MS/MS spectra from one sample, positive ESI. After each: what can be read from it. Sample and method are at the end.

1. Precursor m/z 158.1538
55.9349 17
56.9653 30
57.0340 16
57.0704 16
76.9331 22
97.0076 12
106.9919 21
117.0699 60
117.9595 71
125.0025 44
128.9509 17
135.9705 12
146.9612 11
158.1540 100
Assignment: Ion formula probably C9H20NO+. This spectrum alone may not be enough to confirm it. Much of the strong signal is not assigned to this ion. It comes off at 229 s.

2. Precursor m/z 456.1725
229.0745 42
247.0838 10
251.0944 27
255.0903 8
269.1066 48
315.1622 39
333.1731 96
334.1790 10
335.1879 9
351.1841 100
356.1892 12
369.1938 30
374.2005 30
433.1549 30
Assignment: Unassigned. It comes off at 270 s.

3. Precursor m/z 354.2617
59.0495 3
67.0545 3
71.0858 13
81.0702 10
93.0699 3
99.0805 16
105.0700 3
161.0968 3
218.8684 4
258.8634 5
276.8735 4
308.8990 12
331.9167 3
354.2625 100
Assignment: Low-mass fragments fit 105.0700 C8H9+, 99.0805 C6H11O+, 93.0699 C7H9+, 81.0702 C6H9+, 71.0858 C5H11+, 67.0545 C5H7+, 59.0495 C3H7O+. It comes off at 272 s.

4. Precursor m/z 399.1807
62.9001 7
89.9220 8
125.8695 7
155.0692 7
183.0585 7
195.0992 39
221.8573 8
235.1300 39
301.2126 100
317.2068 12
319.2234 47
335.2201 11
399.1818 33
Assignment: Losses from the precursor: SO3 to 319.2234. It comes off at 273 s.

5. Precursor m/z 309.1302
57.0703 3 C4H9+
70.0723 3
79.0544 3 C6H7+
81.0698 3 C6H9+
109.0647 3 C7H9O+
109.1009 3 C8H13+
135.1169 3 C10H15+
137.0964 3 C9H13O+
173.1322 3 C13H17+
190.8149 3
223.1836 2
231.1364 2 C13H20NaO2+
291.1954 12
309.1304 100 C14H22NaO6+ precursor
Assignment: Ion formula probably C14H22NaO6+. This ion alone may not settle the call. Estimated probability 0.64. It comes off at 296 s.

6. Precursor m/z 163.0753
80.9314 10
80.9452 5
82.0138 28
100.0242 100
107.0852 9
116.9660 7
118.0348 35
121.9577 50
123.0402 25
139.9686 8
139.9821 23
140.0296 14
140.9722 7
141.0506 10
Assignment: Ion formula probably C10H11O2+. This spectrum alone may not be enough to confirm it. Much of the strong signal is not assigned to this ion. It comes off at 297 s.

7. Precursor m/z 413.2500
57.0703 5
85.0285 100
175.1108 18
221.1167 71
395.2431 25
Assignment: Low-mass fragments fit 85.0285 C4H5O2+, 57.0703 C4H9+. Tentative formulas, best first: C20H38NaO7+ (score 0.47, explains 65%). It comes off at 300 s.

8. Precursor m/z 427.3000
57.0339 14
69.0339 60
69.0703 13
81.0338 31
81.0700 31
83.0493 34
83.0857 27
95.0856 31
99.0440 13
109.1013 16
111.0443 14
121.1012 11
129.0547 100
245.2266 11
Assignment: Low-mass fragments fit 129.0547 C6H9O3+, 121.1012 C9H13+, 111.0443 C6H7O2+, 109.1013 C8H13+, 99.0440 C5H7O2+, 95.0856 C7H11+, 83.0857 C6H11+, 83.0493 C5H7O+, 81.0700 C6H9+, 81.0338 C5H5O+, 69.0703 C5H9+, 69.0339 C4H5O+, 57.0339 C3H5O+. It comes off at 317 s.

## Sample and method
Sample origin: Mus musculus
Mass spectrometer: Q Exactive
Material: serum
Health: healthy
Extract: methanol-water (4:1)
Strain: C57BL/6N
Method: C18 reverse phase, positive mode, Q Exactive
Treatment: control (no sleep deprivation)
Study: ONR Primary - plasma
